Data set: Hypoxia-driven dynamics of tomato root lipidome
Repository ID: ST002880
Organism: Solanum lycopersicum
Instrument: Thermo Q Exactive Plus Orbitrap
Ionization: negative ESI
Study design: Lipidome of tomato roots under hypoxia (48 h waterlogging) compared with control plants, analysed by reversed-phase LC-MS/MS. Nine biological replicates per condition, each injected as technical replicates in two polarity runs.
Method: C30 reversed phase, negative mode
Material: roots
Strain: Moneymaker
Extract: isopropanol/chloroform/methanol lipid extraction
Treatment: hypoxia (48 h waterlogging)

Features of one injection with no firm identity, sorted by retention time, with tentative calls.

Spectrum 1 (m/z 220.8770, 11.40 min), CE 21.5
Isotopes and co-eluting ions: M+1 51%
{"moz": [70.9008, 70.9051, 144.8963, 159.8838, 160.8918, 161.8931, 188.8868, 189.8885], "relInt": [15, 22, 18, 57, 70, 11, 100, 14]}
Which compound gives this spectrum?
Likely inorganic or metal-containing ion.

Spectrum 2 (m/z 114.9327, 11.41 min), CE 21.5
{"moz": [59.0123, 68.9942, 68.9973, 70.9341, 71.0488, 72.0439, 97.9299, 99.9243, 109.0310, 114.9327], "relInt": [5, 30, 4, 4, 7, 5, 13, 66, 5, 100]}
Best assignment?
Likely inorganic or metal-containing ion. A better scan would help confirm this.

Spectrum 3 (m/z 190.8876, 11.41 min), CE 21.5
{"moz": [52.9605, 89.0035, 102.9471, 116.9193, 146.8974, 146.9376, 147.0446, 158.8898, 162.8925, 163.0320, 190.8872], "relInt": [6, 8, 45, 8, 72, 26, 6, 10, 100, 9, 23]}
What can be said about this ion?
Likely inorganic or metal-containing ion.

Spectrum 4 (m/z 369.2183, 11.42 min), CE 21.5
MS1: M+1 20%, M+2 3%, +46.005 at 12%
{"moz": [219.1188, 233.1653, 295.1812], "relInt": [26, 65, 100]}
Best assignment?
Ion formula probably C22H29N2O3-.
Annotated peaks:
m/z 233.1653 C14H21N2O-
m/z 295.1812 C19H23N2O- (C3H6O2 lost)

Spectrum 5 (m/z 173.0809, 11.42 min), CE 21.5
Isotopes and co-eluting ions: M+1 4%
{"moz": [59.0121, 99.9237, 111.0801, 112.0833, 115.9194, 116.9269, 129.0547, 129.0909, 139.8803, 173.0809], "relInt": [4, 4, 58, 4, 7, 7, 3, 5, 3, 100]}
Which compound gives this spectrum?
Likely inorganic or metal-containing ion. A better scan would help confirm this.

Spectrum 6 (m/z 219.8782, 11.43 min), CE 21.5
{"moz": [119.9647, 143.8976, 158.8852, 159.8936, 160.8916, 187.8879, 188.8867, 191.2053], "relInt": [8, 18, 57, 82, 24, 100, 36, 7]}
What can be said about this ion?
Likely inorganic or metal-containing ion.

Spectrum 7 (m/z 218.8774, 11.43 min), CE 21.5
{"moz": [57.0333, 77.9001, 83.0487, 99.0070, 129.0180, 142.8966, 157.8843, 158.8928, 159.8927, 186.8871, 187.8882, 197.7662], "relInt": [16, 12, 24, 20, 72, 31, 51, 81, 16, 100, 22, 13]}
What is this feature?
Likely inorganic or metal-containing ion. The spectrum may be mixed.

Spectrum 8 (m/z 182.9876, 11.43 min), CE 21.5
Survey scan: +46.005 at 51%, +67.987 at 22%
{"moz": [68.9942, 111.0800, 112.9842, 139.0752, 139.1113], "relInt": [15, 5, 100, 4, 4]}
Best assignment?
Likely inorganic or metal-containing ion. A better scan would help confirm this.

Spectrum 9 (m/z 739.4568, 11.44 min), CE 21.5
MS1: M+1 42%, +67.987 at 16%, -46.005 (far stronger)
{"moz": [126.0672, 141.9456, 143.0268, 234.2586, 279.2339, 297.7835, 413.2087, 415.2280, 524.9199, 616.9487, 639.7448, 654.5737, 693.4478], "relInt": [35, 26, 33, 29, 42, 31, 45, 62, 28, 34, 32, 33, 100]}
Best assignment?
Composition C40H68O10P-; not identified further. A better scan would help confirm this.

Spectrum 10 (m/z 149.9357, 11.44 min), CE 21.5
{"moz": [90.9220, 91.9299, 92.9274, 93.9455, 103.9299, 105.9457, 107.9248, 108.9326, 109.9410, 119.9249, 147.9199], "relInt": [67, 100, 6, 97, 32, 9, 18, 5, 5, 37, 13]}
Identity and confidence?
Likely inorganic or metal-containing ion.

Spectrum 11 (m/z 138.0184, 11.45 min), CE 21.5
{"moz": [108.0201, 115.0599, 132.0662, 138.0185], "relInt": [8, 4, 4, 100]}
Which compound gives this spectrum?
Likely inorganic or metal-containing ion. A better scan would help confirm this.

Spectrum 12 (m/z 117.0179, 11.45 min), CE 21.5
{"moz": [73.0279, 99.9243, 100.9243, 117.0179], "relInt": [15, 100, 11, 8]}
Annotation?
Likely inorganic or metal-containing ion. The spectrum may be mixed.

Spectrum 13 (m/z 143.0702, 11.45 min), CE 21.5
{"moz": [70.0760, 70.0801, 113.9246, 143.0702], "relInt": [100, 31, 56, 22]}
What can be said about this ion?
Likely inorganic or metal-containing ion. A better scan would help confirm this. The spectrum may be mixed.

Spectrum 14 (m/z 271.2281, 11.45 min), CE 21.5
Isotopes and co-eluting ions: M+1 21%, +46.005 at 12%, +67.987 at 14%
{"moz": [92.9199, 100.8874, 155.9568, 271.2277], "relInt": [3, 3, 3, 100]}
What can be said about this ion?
Ion formula probably C16H31O3-. A better scan would help confirm this.

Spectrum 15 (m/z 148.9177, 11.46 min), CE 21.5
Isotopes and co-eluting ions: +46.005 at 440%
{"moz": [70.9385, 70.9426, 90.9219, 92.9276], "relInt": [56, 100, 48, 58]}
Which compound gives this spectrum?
Likely inorganic or metal-containing ion.

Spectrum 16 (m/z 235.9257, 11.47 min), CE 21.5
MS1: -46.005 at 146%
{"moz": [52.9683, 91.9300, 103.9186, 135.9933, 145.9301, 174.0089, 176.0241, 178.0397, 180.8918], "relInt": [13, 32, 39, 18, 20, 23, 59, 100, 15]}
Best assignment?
Likely inorganic or metal-containing ion. A better scan would help confirm this.

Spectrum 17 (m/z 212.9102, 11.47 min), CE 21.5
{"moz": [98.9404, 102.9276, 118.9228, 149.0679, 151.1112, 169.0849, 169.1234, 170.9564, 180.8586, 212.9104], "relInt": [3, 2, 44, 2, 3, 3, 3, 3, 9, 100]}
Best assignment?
Likely inorganic or metal-containing ion.

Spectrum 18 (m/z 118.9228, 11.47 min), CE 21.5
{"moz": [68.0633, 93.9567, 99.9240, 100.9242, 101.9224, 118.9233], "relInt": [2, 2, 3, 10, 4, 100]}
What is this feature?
Likely inorganic or metal-containing ion. The spectrum may be mixed.

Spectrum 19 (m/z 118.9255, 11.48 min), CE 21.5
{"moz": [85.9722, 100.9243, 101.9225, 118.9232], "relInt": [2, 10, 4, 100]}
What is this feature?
Likely inorganic or metal-containing ion. A better scan would help confirm this. The spectrum may be mixed.

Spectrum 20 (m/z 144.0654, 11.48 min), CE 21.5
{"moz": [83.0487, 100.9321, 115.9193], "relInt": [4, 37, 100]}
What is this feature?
Likely inorganic or metal-containing ion.

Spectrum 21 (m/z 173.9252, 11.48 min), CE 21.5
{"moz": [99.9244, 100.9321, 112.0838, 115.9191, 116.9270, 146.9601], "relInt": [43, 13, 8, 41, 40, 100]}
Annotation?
Likely inorganic or metal-containing ion.

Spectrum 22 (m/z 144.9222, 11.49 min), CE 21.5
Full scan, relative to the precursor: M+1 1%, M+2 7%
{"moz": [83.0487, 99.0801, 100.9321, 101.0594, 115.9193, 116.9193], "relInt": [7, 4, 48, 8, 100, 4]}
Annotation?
Likely inorganic or metal-containing ion.

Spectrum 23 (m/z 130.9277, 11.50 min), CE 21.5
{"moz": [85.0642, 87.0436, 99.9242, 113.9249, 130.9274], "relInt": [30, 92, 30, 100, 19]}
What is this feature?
Likely inorganic or metal-containing ion. A better scan would help confirm this. The spectrum may be mixed.

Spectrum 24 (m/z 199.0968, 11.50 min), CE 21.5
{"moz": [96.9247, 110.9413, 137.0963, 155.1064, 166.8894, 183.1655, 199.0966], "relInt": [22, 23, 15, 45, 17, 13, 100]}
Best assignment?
Ion formula probably C10H15O4-. A better scan would help confirm this.

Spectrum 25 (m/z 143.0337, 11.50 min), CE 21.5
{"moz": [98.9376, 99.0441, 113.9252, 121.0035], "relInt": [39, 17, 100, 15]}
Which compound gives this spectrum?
Likely inorganic or metal-containing ion. The spectrum may be mixed.

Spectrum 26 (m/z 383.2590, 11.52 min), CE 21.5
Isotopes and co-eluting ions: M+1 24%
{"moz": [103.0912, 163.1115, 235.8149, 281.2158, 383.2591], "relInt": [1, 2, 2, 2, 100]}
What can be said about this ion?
Ion formula probably C25H35O3-. A better scan would help confirm this.

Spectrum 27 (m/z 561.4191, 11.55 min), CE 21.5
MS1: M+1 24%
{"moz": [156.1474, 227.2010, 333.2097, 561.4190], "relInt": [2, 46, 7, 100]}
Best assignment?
Ion formula probably C31H61O6S-. A better scan would help confirm this.
Annotated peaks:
m/z 227.2010 C14H27O2-
m/z 333.2097 C17H33O4S-
m/z 561.4190 C31H61O6S- precursor

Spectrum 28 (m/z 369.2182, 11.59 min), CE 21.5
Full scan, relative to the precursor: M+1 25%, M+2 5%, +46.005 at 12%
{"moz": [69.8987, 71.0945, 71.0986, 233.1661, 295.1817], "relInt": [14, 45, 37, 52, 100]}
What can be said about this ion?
Ion formula probably C22H29N2O3-.
Annotated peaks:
m/z 233.1661 C14H21N2O-
m/z 295.1817 C19H23N2O- (C3H6O2 lost)

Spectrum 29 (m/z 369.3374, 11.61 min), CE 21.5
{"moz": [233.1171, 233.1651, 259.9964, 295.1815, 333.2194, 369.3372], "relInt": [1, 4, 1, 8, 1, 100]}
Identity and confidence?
Composition C23H45O3-; not identified further. A better scan would help confirm this. The spectrum may be mixed.
